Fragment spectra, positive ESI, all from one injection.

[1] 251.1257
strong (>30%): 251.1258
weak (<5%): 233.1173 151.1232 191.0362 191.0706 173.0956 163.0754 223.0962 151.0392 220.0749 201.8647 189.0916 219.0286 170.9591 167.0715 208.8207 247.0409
The ion is C12H20NaO4+. Another ion of the same compound would help confirm this. tR 116 s.

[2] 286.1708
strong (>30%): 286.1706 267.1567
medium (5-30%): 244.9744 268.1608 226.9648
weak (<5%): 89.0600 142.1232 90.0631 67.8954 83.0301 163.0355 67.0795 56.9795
Unknown. tR 98 s.

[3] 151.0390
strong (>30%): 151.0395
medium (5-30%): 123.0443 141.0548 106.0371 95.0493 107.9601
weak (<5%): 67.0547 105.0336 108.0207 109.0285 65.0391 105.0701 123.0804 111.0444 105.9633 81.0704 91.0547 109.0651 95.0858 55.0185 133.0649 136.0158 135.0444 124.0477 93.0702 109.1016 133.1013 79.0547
The ion is C8H7O3+. This scan alone may not settle the call. Estimated probability 0.96. tR 112 s.
Peaks: 55.0185 C3H3O+ (C5H4O2 lost); 65.0391 C5H5+ (C3H2O3 lost); 67.0547 C5H7+ (C3O3 lost); 95.0493 C6H7O+ (C2O2 lost); 105.0336 C7H5O+ (CH2O2 lost); 108.0207 C6H4O2+•; 109.0285 C6H5O2+ (C2H2O lost); 123.0443 C7H7O2+ (CO lost); 151.0395 C8H7O3+ precursor

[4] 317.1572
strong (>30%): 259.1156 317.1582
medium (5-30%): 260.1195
Ion formula probably C13H26NaO7+. Estimated probability 0.68. tR 117 s.
Peaks: 259.1156 C10H20NaO6+ (C3H6O lost); 317.1582 C13H26NaO7+ precursor

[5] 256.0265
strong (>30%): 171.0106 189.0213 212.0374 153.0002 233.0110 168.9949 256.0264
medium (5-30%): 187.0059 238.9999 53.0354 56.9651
Probably not a sample metabolite as such: iron adduct ion, FeC9H14NO4+. Estimated probability 0.75. tR 106 s.

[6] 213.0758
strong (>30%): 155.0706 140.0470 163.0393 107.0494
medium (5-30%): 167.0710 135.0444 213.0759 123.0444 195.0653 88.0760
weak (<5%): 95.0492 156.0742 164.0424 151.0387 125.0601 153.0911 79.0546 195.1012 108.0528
[M+H]+ of C10H12O5, probably Danielone, COc1cc(C(=O)CO)cc(OC)c1O. Likely class: Organooxygen compounds. Estimated probability 0.75. tR 108 s.
Candidates for C10H12O5 [M+H]+, with the chance of each: Danielone, COc1cc(C(=O)CO)cc(OC)c1O 75%; none of these 25%
Peaks: 95.0492 C6H7O+; 107.0494 C7H7O+; 123.0444 C7H7O2+ (C3H6O3 lost); 135.0444 C8H7O2+ methylenedioxybenzyl or methoxybenzoyl; 140.0470 C7H8O3+•; 155.0706 C8H11O3+ from *c1cc(OC)c(O)c(OC)c1; 163.0393 C9H7O3+ (CH6O2 lost); 167.0710 C9H11O3+ (CH2O2 lost); 195.0653 C10H11O4+ (H2O lost); 213.0759 C10H13O5+ precursor

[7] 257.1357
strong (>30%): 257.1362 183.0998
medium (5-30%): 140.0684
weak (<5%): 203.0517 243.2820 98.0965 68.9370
Likely formula C11H22O5 ([M+Na]+, ion C11H22NaO5+). This scan alone may not settle the call. Estimated probability 0.91. tR 101 s.
Peaks: 183.0998 C8H16NaO3+ (C3H6O2 lost); 257.1362 C11H22NaO5+ precursor

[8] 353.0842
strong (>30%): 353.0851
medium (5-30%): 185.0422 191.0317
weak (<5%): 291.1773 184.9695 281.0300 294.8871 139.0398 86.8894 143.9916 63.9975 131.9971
Ion formula probably C14H18NaO9+. tR 106 s.

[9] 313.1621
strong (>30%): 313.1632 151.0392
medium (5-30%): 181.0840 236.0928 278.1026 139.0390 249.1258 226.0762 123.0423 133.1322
Ion formula probably C14H26NaO6+. Estimated probability 0.69. tR 98 s.
Candidates for C14H26O6 [M+Na]+, with the chance of each: 6-[2-(2-butoxyethoxy)ethoxy]-6-oxohexanoic acid, CCCCOCCOCCOC(=O)CCCCC(=O)O 12%; 6-(2-butoxy-2-ethoxyethoxy)-6-oxohexanoic acid, CCCCOC(COC(=O)CCCCC(=O)O)OCC 4%; none of these 84%
Peaks: 123.0423 C5H8NaO2+; 139.0390 C7H7O3+; 151.0392 C8H7O3+; 181.0840 C8H14NaO3+; 313.1632 C14H26NaO6+ precursor

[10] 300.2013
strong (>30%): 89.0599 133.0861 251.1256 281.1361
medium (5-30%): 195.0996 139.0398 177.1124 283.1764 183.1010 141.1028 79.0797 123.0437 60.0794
[M+NH4]+ of C12H26O7, probably Hexaethylene glycol, OCCOCCOCCOCCOCCOCCO. Likely class: Organooxygen compounds. Estimated probability 0.78. tR 101 s.
Candidates for C12H26O7 [M+NH4]+, with the chance of each: Hexaethylene glycol, OCCOCCOCCOCCOCCOCCO 78%; none of these 22%
Peaks: 89.0599 C4H9O2+ from *CCOCCO; 123.0437 C7H7O2+; 133.0861 C6H13O3+ from *CCOCCOCCO; 139.0398 C7H7O3+; 183.1010 C10H15O3+; 283.1764 C12H27O7+ (NH3 lost)

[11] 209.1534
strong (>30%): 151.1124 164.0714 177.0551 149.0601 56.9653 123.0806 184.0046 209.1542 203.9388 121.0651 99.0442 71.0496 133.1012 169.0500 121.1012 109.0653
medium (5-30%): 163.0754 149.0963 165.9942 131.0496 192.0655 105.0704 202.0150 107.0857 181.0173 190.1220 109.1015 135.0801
The ion is C13H21O2+. This scan alone may not settle the call. tR 104 s.

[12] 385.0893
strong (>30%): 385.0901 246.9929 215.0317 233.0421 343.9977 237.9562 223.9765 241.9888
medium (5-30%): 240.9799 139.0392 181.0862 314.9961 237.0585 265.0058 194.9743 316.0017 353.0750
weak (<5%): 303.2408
Ion formula probably C18H18NaO8+. This scan alone may not settle the call. tR 109 s.

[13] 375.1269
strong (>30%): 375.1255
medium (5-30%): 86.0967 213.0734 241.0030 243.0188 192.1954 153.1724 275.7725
Losses from the precursor: C6H10O5 to 213.0734. Small ions: 86.0967 C5H12N+. Commonly read as 86.0967 (leucine or isoleucine immonium), though other structures fit. tR 114 s.

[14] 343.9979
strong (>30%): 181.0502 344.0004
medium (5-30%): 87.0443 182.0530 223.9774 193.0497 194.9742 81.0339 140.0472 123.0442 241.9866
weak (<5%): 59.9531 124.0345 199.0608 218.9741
Small ions: 123.0442 C7H7O2+, 87.0443 C4H7O2+, 81.0339 C5H5O+. tR 102 s.

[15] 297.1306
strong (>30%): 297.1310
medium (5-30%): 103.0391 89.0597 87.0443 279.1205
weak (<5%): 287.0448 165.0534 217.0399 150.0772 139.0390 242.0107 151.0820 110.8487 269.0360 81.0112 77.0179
Ion formula probably C13H22NaO6+. Another ion of the same compound would help confirm this. Estimated probability 0.71. tR 108 s.
Peaks: 87.0443 C4H7O2+; 89.0597 C4H9O2+; 103.0391 C4H7O3+; 139.0390 C7H7O3+; 165.0534 C7H10NaO3+; 279.1205 C13H20NaO5+ (H2O lost); 297.1310 C13H22NaO6+ precursor

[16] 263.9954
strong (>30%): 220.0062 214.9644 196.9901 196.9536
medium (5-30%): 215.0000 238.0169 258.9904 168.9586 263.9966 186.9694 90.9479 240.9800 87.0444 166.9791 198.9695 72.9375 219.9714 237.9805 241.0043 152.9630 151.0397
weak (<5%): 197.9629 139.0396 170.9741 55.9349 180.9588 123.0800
Probably not a sample metabolite as such: iron adduct ion, FeC10H10NO4+. Estimated probability 0.88. tR 112 s.

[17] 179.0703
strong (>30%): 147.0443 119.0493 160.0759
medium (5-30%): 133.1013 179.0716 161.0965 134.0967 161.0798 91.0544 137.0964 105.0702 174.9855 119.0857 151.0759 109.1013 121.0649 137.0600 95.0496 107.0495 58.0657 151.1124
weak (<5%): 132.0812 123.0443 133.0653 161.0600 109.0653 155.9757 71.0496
Tentatively Methyl 4-hydroxycinnamate, COC(=O)C=Cc1ccc(O)cc1 or a related isomer (C10H10O3, [M+H]+). Estimated probability 0.52. tR 108 s.
Candidates for C10H10O3 [M+H]+, with the chance of each: Methyl 4-hydroxycinnamate, COC(=O)C=Cc1ccc(O)cc1 38%; Coniferyl aldehyde, COc1cc(C=CC=O)ccc1O 7%; none of these 55%
Peaks: 91.0544 C7H7+ (C3H4O3 lost); 95.0496 C6H7O+ (C4H4O2 lost); 105.0702 C8H9+ (C2H2O3 lost); 107.0495 C7H7O+ (C3H4O2 lost); 109.0653 C7H9O+ (C3H2O2 lost); 119.0493 C8H7O+ (C2H4O2 lost); 121.0649 C8H9O+ (C2H2O2 lost); 123.0443 C7H7O2+ (C3H4O lost); 133.0653 C9H9O+ (CH2O2 lost); 137.0600 C8H9O2+ (C2H2O lost); 147.0443 C9H7O2+ (CH4O lost); 151.0759 C9H11O2+ (CO lost); 161.0600 C10H9O2+ (H2O lost); 179.0716 C10H11O3+ precursor

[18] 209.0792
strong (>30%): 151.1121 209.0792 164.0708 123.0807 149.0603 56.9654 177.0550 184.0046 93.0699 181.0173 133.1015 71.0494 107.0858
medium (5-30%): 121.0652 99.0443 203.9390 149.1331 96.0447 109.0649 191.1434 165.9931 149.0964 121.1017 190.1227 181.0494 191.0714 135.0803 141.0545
Losses from the precursor: C2H4 to 181.0494. Small ions: 149.0964 C10H13O+, 133.1015 C10H13+, 123.0807 C8H11O+, 109.0649 C7H9O+, 107.0858 C8H11+, 99.0443 C5H7O2+, 93.0699 C7H9+, 71.0494 C4H7O+. tR 106 s.

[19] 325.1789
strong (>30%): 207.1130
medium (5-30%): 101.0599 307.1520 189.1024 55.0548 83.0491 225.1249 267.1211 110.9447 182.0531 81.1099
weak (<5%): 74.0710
Small ions: 101.0599 C5H9O2+, 55.0548 C4H7+. Candidate ion formulas, none certain: C13H29N2O5S+ 0.12. tR 109 s.

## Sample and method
Sample origin: Homo sapiens
MS platform: Q Exactive
Study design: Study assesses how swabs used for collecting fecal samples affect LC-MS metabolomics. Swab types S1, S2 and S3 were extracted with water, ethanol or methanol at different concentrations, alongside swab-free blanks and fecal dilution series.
Extract: 90% ethanol
Method: C18 RP-UHPLC Q Exactive positive
Material: feces
Swab type: S2
Study: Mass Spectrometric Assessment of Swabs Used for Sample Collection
